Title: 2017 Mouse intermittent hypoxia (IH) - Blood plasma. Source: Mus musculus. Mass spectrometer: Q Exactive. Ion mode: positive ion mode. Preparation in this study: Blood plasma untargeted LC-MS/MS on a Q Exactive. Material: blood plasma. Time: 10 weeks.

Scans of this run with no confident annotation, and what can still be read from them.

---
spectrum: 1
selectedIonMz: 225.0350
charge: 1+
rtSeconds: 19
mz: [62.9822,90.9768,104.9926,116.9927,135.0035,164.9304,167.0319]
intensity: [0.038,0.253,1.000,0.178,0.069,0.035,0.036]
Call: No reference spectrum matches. Tentative formulas, best first: C7H14O4PS+ (64% of fragment height); C5H9N2O8+ (50% of fragment height).

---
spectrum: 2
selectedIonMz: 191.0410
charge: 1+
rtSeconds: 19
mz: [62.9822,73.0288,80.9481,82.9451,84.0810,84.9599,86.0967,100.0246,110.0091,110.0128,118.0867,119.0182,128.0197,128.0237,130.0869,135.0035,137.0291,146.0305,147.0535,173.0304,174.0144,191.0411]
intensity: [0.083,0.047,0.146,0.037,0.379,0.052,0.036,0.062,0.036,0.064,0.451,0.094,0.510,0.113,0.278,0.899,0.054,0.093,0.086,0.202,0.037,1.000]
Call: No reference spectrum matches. Formula: undetermined. Neutral losses: H2O to 173.0304.

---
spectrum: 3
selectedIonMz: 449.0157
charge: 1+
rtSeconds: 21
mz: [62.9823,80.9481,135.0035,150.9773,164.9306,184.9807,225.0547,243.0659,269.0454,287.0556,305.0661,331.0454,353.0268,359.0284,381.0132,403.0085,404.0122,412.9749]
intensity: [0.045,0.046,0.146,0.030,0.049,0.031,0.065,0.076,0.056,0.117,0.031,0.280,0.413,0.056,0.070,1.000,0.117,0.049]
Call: Best ion formula, uncertain: C17H14NaO11S+.
Fragment ions: 225.0547 = C14H9O3+ | 243.0659 = C14H11O4+ | 269.0454 = C15H9O5+ | 287.0556 = C15H11O6+ | 353.0268 = C16H10NaO8+ (CH4O3S lost) | 403.0085 = C16H12NaO9S+ (CH2O2 lost)
